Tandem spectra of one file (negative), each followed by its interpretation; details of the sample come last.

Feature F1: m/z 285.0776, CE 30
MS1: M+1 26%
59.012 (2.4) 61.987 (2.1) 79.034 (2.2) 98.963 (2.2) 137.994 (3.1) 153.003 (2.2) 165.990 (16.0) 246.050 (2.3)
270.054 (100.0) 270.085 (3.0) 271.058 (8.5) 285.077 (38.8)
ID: Reads as iron adduct ion (FeC13H20NONa-). Confidence 0.64. Elutes at 652 s.

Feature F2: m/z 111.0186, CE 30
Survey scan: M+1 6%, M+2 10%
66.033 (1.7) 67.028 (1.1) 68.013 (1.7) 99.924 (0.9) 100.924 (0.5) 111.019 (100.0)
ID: C4H3N2O2-; most likely C4H4N2O2 as [M-H]-. No structure assigned. Elutes at 652 s.

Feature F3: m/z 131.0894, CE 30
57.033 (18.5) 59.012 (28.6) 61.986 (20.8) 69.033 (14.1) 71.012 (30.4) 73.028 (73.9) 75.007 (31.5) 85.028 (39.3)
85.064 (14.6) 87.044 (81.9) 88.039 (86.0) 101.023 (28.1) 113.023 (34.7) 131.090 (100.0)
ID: Ion formula probably C6H12NO2-. What was isolated is the M+1 isotope of that ion. Confidence 0.51. The spectrum may be mixed. Elutes at 655 s.

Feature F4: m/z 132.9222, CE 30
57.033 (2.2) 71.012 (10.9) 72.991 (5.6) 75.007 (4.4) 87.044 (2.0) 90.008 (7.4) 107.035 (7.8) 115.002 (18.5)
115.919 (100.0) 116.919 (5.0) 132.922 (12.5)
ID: Not annotated. The spectrum may be mixed. Elutes at 655 s.

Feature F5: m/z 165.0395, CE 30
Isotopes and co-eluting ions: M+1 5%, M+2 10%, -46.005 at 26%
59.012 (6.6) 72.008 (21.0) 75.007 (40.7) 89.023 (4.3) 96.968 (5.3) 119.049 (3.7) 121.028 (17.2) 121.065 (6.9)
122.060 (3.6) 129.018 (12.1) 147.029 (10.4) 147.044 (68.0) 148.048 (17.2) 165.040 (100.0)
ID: The ion is C5H9O6-. Elutes at 656 s.

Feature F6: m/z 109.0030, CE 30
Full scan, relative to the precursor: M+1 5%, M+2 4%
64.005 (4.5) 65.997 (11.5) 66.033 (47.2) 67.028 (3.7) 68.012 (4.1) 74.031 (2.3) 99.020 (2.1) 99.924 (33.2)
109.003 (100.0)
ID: Ion formula probably C4HN2O2-. May be an in-source fragment. Elutes at 656 s.

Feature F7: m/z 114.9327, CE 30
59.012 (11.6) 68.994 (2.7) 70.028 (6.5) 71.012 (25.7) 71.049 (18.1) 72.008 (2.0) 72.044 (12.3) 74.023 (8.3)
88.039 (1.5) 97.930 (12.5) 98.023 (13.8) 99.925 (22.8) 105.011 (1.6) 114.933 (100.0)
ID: No annotation. The spectrum may be mixed. Elutes at 657 s.

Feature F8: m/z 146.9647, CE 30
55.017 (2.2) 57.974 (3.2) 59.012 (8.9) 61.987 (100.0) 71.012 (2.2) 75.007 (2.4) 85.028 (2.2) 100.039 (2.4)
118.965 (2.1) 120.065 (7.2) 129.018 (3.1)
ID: Not annotated. Elutes at 658 s.

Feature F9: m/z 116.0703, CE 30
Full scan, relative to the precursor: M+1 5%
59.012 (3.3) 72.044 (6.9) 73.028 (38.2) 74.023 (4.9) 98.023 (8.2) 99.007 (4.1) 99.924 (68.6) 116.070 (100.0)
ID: C5H10NO2-; most likely C5H11NO2 as [M-H]-. No structure assigned. Elutes at 659 s.

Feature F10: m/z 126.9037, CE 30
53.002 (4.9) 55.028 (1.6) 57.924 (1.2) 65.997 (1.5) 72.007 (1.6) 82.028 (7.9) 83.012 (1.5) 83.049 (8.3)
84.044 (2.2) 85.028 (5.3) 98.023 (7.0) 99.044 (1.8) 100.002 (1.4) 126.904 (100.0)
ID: Not annotated. The spectrum may be mixed. Elutes at 659 s.

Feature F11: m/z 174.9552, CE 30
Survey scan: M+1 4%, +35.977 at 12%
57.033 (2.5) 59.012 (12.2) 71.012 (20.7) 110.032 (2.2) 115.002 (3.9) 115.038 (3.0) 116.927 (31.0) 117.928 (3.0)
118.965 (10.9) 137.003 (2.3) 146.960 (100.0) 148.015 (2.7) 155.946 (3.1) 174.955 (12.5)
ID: Reads as inorganic or metal-containing ion. Confidence 0.80. Elutes at 659 s.

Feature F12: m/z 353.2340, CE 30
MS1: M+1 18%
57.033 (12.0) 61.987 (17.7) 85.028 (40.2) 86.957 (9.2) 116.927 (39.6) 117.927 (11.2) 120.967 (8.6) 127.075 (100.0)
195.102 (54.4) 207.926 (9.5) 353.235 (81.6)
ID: Formula candidates: C20H33O5-, score 0.16; C21H29N4O-, score 0.11. Elutes at 660 s.

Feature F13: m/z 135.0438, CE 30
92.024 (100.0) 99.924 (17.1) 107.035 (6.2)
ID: C8H7O2-; most likely C8H8O2 as [M-H]-. No structure assigned. The spectrum may be mixed. Elutes at 660 s.

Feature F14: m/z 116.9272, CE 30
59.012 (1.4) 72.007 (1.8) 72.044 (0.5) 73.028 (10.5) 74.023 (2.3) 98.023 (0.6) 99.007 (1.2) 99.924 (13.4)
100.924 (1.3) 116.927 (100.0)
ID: No confident match or formula. Elutes at 660 s.

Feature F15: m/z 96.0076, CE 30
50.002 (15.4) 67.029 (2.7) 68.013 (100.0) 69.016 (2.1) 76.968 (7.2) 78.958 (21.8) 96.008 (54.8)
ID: Neutral losses: CO to 68.013, CH2O2 to 50.002. Fragments with one fitting formula: 68.013 C3H2NO-. Elutes at 661 s.

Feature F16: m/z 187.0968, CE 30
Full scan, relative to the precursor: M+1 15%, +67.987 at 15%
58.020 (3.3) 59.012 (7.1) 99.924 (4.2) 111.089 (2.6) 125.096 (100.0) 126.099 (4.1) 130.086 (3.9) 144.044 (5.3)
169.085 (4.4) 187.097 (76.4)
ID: Tentatively Azelaic acid, O=C(O)CCCCCCCC(=O)O (C9H16O4, [M-H]-). Class: Fatty Acyls. Confidence 0.54. Elutes at 661 s.
Chance of each structure for C9H16O4 [M-H]-: Azelaic acid, O=C(O)CCCCCCCC(=O)O: 54% | 3-ethylheptanedioic acid, CCC(CCCC(=O)O)CC(=O)O: 6% | 3,4-dimethylheptanedioic acid, CC(CCC(=O)O)C(C)CC(=O)O: 5% | other: 35%
Fragment ions: 59.012 C2H3O2- (loss of C7H12O2) | 125.096 C8H13O- (loss of CH2O3) | 169.085 C9H13O3- (loss of H2O) | 187.097 C9H15O4- (precursor)

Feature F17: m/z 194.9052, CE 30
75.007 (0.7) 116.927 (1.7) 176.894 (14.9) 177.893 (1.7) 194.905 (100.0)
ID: Reads as inorganic or metal-containing ion. Confidence 0.80. Elutes at 661 s.

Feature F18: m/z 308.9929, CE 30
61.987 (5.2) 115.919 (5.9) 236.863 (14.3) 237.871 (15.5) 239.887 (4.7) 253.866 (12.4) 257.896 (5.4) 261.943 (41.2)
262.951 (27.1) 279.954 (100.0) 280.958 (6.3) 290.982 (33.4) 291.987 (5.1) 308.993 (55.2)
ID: Reads as inorganic or metal-containing ion. Confidence 0.80. Elutes at 662 s.

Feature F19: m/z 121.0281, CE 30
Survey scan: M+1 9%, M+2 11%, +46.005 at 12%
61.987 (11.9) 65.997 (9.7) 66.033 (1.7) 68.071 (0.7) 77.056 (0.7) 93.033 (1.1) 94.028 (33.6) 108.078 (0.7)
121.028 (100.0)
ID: Ion formula probably C7H5O2-. Elutes at 663 s.

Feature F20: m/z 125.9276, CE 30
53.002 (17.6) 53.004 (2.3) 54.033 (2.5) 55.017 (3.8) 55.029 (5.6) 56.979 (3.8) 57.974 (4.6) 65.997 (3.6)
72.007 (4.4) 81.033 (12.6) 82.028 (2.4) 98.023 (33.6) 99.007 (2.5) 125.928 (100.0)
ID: No annotation. The spectrum may be mixed. Elutes at 664 s.

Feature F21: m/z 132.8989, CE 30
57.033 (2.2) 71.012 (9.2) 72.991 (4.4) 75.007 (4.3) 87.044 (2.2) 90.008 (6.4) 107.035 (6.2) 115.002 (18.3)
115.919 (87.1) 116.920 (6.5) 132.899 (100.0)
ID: No annotation. The spectrum may be mixed. Elutes at 665 s.

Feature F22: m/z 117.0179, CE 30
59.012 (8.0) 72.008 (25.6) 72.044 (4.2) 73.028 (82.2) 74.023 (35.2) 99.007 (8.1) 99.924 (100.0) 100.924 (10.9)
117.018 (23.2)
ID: The ion is C4H5O4-. A better scan would help confirm this. The spectrum may be mixed. Elutes at 666 s.

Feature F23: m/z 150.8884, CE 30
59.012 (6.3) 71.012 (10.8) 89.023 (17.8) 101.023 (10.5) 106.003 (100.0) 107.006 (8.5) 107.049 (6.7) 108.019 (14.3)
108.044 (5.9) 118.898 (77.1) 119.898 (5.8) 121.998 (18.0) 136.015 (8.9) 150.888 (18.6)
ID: No annotation. The spectrum may be mixed. Elutes at 666 s.

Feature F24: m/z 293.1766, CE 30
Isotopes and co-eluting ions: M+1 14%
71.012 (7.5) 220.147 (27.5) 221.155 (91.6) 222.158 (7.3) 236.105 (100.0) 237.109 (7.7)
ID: The ion is C17H25O4-. A better scan would help confirm this. Elutes at 666 s.

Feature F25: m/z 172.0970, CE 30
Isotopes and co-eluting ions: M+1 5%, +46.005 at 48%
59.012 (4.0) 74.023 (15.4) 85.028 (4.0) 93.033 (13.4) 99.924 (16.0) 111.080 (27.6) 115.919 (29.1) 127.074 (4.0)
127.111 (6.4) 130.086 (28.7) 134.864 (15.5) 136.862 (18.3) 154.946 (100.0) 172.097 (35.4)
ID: C8H14NO3-; most likely C8H15NO3 as [M-H]-. No structure assigned. Much of the strong signal is not assigned to this ion. Elutes at 666 s.

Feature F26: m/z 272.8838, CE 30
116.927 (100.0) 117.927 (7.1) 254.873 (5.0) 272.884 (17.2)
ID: Reads as inorganic or metal-containing ion. Confidence 0.80. Elutes at 666 s.

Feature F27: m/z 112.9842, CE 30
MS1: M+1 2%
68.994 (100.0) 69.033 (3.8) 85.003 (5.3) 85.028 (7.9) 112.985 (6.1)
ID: Likely Trifluoroacetic acid, O=C(O)C(F)(F)F (C2HF3O2, [M-H]-). Class: Carboxylic acids and derivatives. Confidence 0.81. Elutes at 667 s.
Chance of each structure for C2HF3O2 [M-H]-: Trifluoroacetic acid, O=C(O)C(F)(F)F: 81% | other: 19%
Fragment ions: 68.994 CF3- (loss of CO2) | 112.985 C2F3O2- (precursor)

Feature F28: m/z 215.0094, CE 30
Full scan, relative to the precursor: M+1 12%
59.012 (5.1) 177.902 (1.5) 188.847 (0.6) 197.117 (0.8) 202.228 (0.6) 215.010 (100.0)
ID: Reads as inorganic or metal-containing ion. A better scan would help confirm this. Confidence 0.78. Elutes at 667 s.

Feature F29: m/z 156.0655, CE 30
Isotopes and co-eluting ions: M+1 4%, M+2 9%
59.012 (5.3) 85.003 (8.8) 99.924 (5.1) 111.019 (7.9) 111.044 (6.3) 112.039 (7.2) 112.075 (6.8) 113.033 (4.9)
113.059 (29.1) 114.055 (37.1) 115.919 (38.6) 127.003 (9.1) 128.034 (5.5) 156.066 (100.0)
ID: Ion formula probably C7H10NO3-. Confidence 0.64. Elutes at 667 s.
Fragment ions: 59.012 C2H3O2- (loss of C5H7NO) | 111.044 C6H7O2- (loss of CH3NO) | 112.039 C5H6NO2- (loss of C2H4O) | 112.075 C6H10NO- (loss of CO2) | 113.059 C6H9O2- (loss of HNCO) | 114.055 C5H8NO2- (loss of C2H2O) | 128.034 C5H6NO3- (loss of C2H4) | 156.066 C7H10NO3- (precursor)

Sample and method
Species: Mus musculus
MS platform: Thermo Q Exactive Orbitrap
Treatment: unilateral ischemia-reperfusion (UIR)
Time: day 21 after surgery
Method: negative mode
Strain: C57BL/6
Material: kidney
Dataset: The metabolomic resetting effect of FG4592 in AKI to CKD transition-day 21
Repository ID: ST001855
